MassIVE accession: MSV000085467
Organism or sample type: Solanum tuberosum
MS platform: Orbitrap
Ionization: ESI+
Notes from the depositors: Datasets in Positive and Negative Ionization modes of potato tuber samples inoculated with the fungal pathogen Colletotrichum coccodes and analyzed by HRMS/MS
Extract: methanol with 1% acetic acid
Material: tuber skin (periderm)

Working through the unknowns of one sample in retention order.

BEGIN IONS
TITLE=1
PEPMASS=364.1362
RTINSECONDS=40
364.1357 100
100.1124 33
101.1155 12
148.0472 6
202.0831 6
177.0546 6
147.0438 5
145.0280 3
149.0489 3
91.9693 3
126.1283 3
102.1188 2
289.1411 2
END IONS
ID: Neutral losses: C6H10O5 to 202.0831. Fragments with one fitting formula: 126.1283 C8H16N+, 100.1124 C6H14N+.

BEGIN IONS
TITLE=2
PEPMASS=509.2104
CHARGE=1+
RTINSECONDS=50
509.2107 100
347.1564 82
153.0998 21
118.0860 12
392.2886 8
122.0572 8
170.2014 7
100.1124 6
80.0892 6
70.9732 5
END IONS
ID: Neutral losses: C6H10O5 to 347.1564. Fragments with one fitting formula: 118.0860 C5H12NO2+, 100.1124 C6H14N+.

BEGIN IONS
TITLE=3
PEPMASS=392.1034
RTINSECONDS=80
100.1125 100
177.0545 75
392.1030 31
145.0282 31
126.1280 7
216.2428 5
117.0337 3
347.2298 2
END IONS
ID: The ion is C17H20NaO9+. The selected precursor is its M+1 isotope peak. Confidence 0.93.
